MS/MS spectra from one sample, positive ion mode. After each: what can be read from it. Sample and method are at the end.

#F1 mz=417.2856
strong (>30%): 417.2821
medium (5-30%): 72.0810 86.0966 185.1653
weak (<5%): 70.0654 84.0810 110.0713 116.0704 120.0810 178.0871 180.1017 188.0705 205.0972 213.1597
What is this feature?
Formula candidates: C23H37N4O3+, score 0.39. Fragments with one fitting formula: 120.0810 C8H10N+, 116.0704 C5H10NO2+, 110.0713 C5H8N3+, 86.0966 C5H12N+, 84.0810 C5H10N+, 72.0810 C4H10N+, 70.0654 C4H8N+. Observed at 164 s.

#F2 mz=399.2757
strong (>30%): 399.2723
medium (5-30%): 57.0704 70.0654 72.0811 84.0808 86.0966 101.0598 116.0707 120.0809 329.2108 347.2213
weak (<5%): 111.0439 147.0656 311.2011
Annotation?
Fragments with one fitting formula: 120.0809 C8H10N+, 116.0707 C5H10NO2+, 101.0598 C5H9O2+, 86.0966 C5H12N+, 84.0808 C5H10N+, 72.0811 C4H10N+, 70.0654 C4H8N+, 57.0704 C4H9+. Observed at 164 s.

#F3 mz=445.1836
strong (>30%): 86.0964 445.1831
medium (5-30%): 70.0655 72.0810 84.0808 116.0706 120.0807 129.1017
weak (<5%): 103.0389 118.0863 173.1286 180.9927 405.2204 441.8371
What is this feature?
Fragments with one fitting formula: 173.1286 C8H17N2O2+, 120.0807 C8H10N+, 118.0863 C5H12NO2+, 116.0706 C5H10NO2+, 103.0389 C4H7O3+, 86.0964 C5H12N+, 84.0808 C5H10N+, 72.0810 C4H10N+, 70.0655 C4H8N+. Observed at 165 s.

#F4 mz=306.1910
strong (>30%): 95.0857 [C7H11+] 121.0648 [C8H9O+] 180.1018 211.1330 [C12H19O3+ (loss of C2H9NO3)] 217.1218 [C14H17O2+ (loss of H11NO4)] 235.1324 [C14H19O3+ (loss of H9NO3)] 253.1430 [C14H21O4+ (loss of 2 H2O + NH3)]
medium (5-30%): 81.0700 [C6H9+] 109.0648 [C7H9O+] 109.1012 [C8H13+] 147.1167 [C11H15+] 181.1049 193.1225 [C12H17O2+] 199.1118
Annotation?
Likely formula C14H24O6 ([M+NH4]+, ion C14H28NO6+). Estimated probability 0.95. Observed at 165 s.
Structure candidates for C14H24O6 [M+NH4]+, most likely first: 3,10-dihydroxy-4,9-dimethyldodec-6-enedioic acid, CC(CC=CCC(C)C(O)CC(=O)O)C(O)CC(=O)O 29%; other 71%

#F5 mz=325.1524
strong (>30%): 160.0757 [C10H10NO+] 202.0837 [C10H13NNaO2+]
medium (5-30%): 70.0655 [C4H8N+] 81.0701 [C6H9+] 84.0810 [C5H10N+] 86.0966 [C5H12N+] 93.0700 [C7H9+] 107.0493 [C7H7O+] 110.0711 116.0708 [C5H10NO2+] 120.0806 [C8H10N+] 123.0808 [C8H11O+] 161.0794 261.0414
Identity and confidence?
Best ion formula, uncertain: C17H22N2NaO3+. Another ion of the same compound would help confirm this. Estimated probability 0.90. Observed at 165 s.

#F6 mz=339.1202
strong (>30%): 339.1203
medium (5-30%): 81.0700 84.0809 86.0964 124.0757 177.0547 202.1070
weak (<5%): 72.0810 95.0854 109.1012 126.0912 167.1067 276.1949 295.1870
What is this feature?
Fragments with one fitting formula: 126.0912 C7H12NO+, 124.0757 C7H10NO+, 109.1012 C8H13+, 95.0854 C7H11+, 86.0964 C5H12N+, 84.0809 C5H10N+, 81.0700 C6H9+, 72.0810 C4H10N+. Observed at 166 s.

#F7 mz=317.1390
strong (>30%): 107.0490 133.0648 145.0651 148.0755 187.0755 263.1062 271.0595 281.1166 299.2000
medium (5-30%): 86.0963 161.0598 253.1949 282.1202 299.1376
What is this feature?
Fragments with one fitting formula: 107.0490 C7H7O+, 86.0963 C5H12N+. Observed at 166 s.

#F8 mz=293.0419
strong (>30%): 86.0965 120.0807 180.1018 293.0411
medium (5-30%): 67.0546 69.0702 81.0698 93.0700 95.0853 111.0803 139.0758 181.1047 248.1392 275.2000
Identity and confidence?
Fragments with one fitting formula: 139.0758 C8H11O2+, 111.0803 C7H11O+, 95.0853 C7H11+, 93.0700 C7H9+, 86.0965 C5H12N+, 81.0698 C6H9+, 69.0702 C5H9+, 67.0546 C5H7+. Observed at 168 s.

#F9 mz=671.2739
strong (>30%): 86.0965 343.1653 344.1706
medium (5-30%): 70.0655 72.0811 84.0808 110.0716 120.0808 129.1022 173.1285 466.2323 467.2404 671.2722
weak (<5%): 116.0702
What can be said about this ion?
Fragments with one fitting formula: 173.1285 C8H17N2O2+, 129.1022 C6H13N2O+, 120.0808 C8H10N+, 86.0965 C5H12N+, 84.0808 C5H10N+, 72.0811 C4H10N+, 70.0655 C4H8N+. Observed at 168 s.

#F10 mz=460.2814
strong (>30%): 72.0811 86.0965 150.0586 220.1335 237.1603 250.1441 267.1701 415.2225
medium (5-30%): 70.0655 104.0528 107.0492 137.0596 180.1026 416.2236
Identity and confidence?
Losses from the precursor: C2H7N to 415.2225. Fragments with one fitting formula: 107.0492 C7H7O+, 86.0965 C5H12N+, 72.0811 C4H10N+, 70.0655 C4H8N+. Observed at 168 s.

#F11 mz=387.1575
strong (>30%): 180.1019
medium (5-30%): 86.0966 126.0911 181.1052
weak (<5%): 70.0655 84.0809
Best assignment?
Formula candidates: C17H27N2O6S+, score 0.20. Fragments with one fitting formula: 86.0966 C5H12N+. Observed at 168 s.

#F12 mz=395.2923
strong (>30%): 72.0811 [C4H10N+] 81.0700 [C6H9+] 359.2691 [C22H35N2O2+ (loss of 2 H2O)] 377.2794 [C22H37N2O3+ (loss of H2O)] 378.2832 395.2916 [precursor]
medium (5-30%): 70.0655 [C4H8N+] 86.0964 [C5H12N+] 93.0699 [C7H9+] 107.0855 [C8H11+] 109.0645 [C7H9O+] 120.0806 [C8H10N+] 121.1011 [C9H13+] 360.2542 [C22H34NO3+ (loss of H2O + NH3)]
Which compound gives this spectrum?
Best ion formula, uncertain: C22H39N2O4+. Estimated probability 0.77. Observed at 169 s.

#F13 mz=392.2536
strong (>30%): 86.0965 [C5H12N+] 149.0234 [C8H5O3+] 199.1803 [C11H23N2O+]
medium (5-30%): 57.0704 [C4H9+] 70.0655 [C4H8N+] 71.0859 [C5H11+] 120.0808 [C8H10N+] 150.0267 167.0339 [C8H7O4+] 227.1751 [C12H23N2O2+] 233.1653 [C14H21N2O+] 279.1711 [C15H23N2O3+] 357.0975 375.2625
Identity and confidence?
Tentatively Leu-Ile-Phe, CCC(C)C(NC(=O)C(N)CC(C)C)C(=O)NC(Cc1ccccc1)C(=O)O or a related isomer (C21H33N3O4, [M+H]+). Likely class: Polypeptides. Estimated probability 0.52. Observed at 169 s.

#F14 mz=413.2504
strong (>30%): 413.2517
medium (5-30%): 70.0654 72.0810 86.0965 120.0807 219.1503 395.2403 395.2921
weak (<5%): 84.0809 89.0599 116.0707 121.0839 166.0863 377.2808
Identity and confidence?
Losses from the precursor: H2O to 395.2403. Fragments with one fitting formula: 120.0807 C8H10N+, 116.0707 C5H10NO2+, 89.0599 C4H9O2+, 86.0965 C5H12N+, 84.0809 C5H10N+, 72.0810 C4H10N+, 70.0654 C4H8N+. Observed at 170 s.

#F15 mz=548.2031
strong (>30%): 70.0654 [C4H8N+] 72.0810 [C4H10N+] 86.0964 [C5H12N+] 343.1656 [C19H23N2O4+]
medium (5-30%): 84.0448 [C4H6NO+] 84.0807 [C5H10N+] 110.0712 [C5H8N3+] 116.0708 [C5H10NO2+] 120.0806 [C8H10N+] 129.1021 [C6H13N2O+] 140.0678 164.0714 [C9H10NO2+] 344.1682 466.2330
Which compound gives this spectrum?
Likely formula C29H29N3O8 ([M+H]+, ion C29H30N3O8+). This scan alone may not settle the call. Estimated probability 0.80. Observed at 170 s.
Structure candidates for C29H29N3O8 [M+H]+, most likely first: CC(=O)NC1Cc2ccc(cc2)Oc2cc(ccc2O)CC(C(=O)O)N=C(O)C(Cc2ccc(O)cc2)N=C1O 13%; CC(=O)NC1Cc2cccc(c2)Oc2cc(ccc2O)CC(C(=O)O)NC(=O)C(Cc2ccc(O)cc2)NC1=O 11%; other 76%

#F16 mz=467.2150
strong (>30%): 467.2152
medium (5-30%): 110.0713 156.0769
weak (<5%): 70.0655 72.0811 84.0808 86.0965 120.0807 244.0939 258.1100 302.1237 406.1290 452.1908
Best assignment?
Ion formula C24H32N2NaO6+; adduct and structure open. Another ion of the same compound would help confirm this. Observed at 171 s.

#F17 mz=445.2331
strong (>30%): 72.0811 [C4H10N+] 137.0597 [C8H9O2+] 250.1436 [C14H20NO3+] 267.1700 [C14H23N2O3+]
medium (5-30%): 179.0703 [C10H11O3+] 251.1469 268.1732 445.2332 [precursor]
weak (<5%): 249.1596 [C14H21N2O2+]
Annotation?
[M+H]+ of C24H32N2O6; best candidate, uncertain: JBIR-94, COc1cc(CCC(=O)NCCCCNC(=O)CCc2ccc(O)c(OC)c2)ccc1O. Likely class: Phenols. Estimated probability 0.70. Observed at 171 s.
Structure candidates for C24H32N2O6 [M+H]+, most likely first: JBIR-94, COc1cc(CCC(=O)NCCCCNC(=O)CCc2ccc(O)c(OC)c2)ccc1O 70%; other 30%

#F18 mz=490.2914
strong (>30%): 72.0811 [C4H10N+] 137.0596 [C8H9O2+] 250.1436 [C14H20NO3+] 267.1700 [C14H23N2O3+] 445.2333 [C24H33N2O6+ (loss of C2H7N)]
medium (5-30%): 179.0702 [C10H11O3+] 249.1595 [C14H21N2O2+] 251.1468 268.1731 446.2362
Best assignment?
Best ion formula, uncertain: C26H40N3O6+. Estimated probability 0.55. Observed at 171 s.

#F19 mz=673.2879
strong (>30%): 343.1656 344.1728 [C20H23N3NaO+]
medium (5-30%): 70.0654 [C4H8N+] 86.0966 [C5H12N+] 285.1590 [C17H21N2O2+] 329.1448 345.1758 361.1166 501.1853 641.2588 [C33H38N4NaO8+ (loss of CH4O)] 673.2882 [precursor]
weak (<5%): 205.0703 469.2567
Which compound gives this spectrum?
Best ion formula, uncertain: C34H42N4NaO9+. This scan alone may not settle the call. Estimated probability 0.68. Observed at 171 s.

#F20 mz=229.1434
strong (>30%): 147.1168 [C11H15+ (loss of CH6O4)] 165.1274 [C11H17O+ (loss of CH2O2 + H2O)] 229.1434 [precursor]
medium (5-30%): 67.0546 [C5H7+] 81.0700 [C6H9+] 91.0543 [C7H7+] 105.0699 [C8H9+] 119.0854 [C9H11+] 121.1013 [C9H13+] 123.1168 [C9H15+] 148.1201 157.1013 [C12H13+ (loss of H8O4)] 175.1119 [C12H15O+ (loss of 3 H2O)] 193.1224 [C12H17O2+ (loss of 2 H2O)]
What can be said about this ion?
Likely the lipid FA 12:2;O2 (C12H20O4, [M+H]+). Estimated probability 0.77. Observed at 171 s.

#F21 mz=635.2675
strong (>30%): 140.0706 [C7H10NO2+] 148.0757 [C9H10NO+] 287.1383 [C16H19N2O3+] 305.1491 [C16H21N2O4+]
medium (5-30%): 70.0655 [C4H8N+] 72.0810 [C4H10N+] 86.0965 [C5H12N+] 110.0713 [C5H8N3+] 120.0805 [C8H10N+] 122.0598 [C7H8NO+] 306.1527 450.2006 [C25H28N3O5+]
weak (<5%): 116.0707 [C5H10NO2+] 303.1320
What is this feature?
Likely formula C33H38N4O9 ([M+H]+, ion C33H39N4O9+). This scan alone may not settle the call. Estimated probability 0.71. Observed at 172 s.

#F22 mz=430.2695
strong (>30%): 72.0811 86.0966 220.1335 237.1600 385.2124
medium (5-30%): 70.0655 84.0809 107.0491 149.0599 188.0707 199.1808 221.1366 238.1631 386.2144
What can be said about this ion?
Formula candidates: C24H36N3O4+, score 0.45. Losses from the precursor: C2H7N to 385.2124. Fragments with one fitting formula: 107.0491 C7H7O+, 86.0966 C5H12N+, 84.0809 C5H10N+, 72.0811 C4H10N+, 70.0655 C4H8N+. Observed at 172 s.

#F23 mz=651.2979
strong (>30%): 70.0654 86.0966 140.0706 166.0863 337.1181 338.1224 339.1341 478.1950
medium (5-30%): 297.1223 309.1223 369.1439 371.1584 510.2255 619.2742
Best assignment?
Losses from the precursor: CH4O to 619.2742. Fragments with one fitting formula: 140.0706 C7H10NO2+, 86.0966 C5H12N+, 70.0654 C4H8N+. Observed at 173 s.

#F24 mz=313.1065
strong (>30%): 267.1013 [C17H15O3+ (loss of CH2O2)] 295.0959 [C18H15O4+ (loss of H2O)]
medium (5-30%): 221.0962 [C16H13O+ (loss of C2H4O4)] 225.0912 [C15H13O2+ (loss of C3H4O3)] 249.0909 [C17H13O2+ (loss of CH2O2 + H2O)] 268.1043 277.0854 [C18H13O3+ (loss of 2 H2O)] 296.0992
weak (<5%): 250.0943
Which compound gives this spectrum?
Likely formula C18H16O5 ([M+H]+, ion C18H17O5+). Estimated probability 0.88. Observed at 174 s.

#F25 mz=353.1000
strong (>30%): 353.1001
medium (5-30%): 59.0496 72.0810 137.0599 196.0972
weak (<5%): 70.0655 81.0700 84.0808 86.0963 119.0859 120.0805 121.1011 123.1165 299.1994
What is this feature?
Formula candidates: C12H21N2O8S+, score 0.09. Fragments with one fitting formula: 123.1165 C9H15+, 121.1011 C9H13+, 120.0805 C8H10N+, 119.0859 C9H11+, 86.0963 C5H12N+, 84.0808 C5H10N+, 81.0700 C6H9+, 72.0810 C4H10N+, 70.0655 C4H8N+, 59.0496 C3H7O+. Observed at 174 s.

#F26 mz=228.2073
strong (>30%): 72.0811 [C4H10N+] 156.1384 [C9H18NO+ (loss of C3H8N2)] 183.1494 [C10H19N2O+ (loss of C2H7N)]
medium (5-30%): 69.0702 [C5H9+] 84.0809 [C5H10N+] 84.9597 90.9766 121.1016 [C9H13+] 137.0595 147.1175 163.9401 167.0704 187.0029 201.0654
What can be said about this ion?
Ion formula C12H26N3O+; adduct and structure open. This scan alone may not settle the call. Estimated probability 0.94. Observed at 175 s.

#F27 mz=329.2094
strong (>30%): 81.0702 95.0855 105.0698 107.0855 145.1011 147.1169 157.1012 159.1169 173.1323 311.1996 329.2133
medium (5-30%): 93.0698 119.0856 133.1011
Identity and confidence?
Losses from the precursor: H2O to 311.1996. Fragments with one fitting formula: 173.1323 C13H17+, 159.1169 C12H15+, 157.1012 C12H13+, 147.1169 C11H15+, 145.1011 C11H13+, 133.1011 C10H13+, 119.0856 C9H11+, 107.0855 C8H11+, 105.0698 C8H9+, 95.0855 C7H11+, 93.0698 C7H9+, 81.0702 C6H9+. Observed at 175 s.

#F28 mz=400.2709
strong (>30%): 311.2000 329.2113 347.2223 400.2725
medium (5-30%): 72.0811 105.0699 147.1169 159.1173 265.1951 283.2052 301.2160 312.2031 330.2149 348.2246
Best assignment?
Formula candidates: C21H38NO6+, score 0.09. Fragments with one fitting formula: 159.1173 C12H15+, 147.1169 C11H15+, 105.0699 C8H9+, 72.0811 C4H10N+. Observed at 175 s.

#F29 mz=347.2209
strong (>30%): 159.1169 [C12H15+] 230.1541 295.0958 301.2159 [C20H29O2+ (loss of CH2O2)] 311.1993 [C21H27O2+ (loss of 2 H2O)] 329.2107 [C21H29O3+ (loss of H2O)]
medium (5-30%): 145.1012 [C11H13+] 147.1169 [C11H15+] 173.1320 [C13H17+] 255.1128 265.1949 [C20H25+ (loss of CH6O4)] 283.2041 330.2121 347.2232 [precursor]
Identity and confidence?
Ion formula C21H31O4+; adduct and structure open. Estimated probability 1.00. Observed at 176 s.
Structure candidates for C21H32O5 [M+H-H2O]+, most likely first: Tetrahydrocortisone, CC12CCC(O)CC1CCC1C2C(=O)CC2(C)C1CCC2(O)C(=O)CO 11%; other 89%

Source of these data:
Source: Mus musculus
MS platform: Q Exactive
Study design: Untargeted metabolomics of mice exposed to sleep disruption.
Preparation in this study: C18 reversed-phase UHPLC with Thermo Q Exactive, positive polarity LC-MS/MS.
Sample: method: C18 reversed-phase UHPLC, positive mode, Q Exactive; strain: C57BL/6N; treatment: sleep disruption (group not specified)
Study: ONR MouseStudy
Accession: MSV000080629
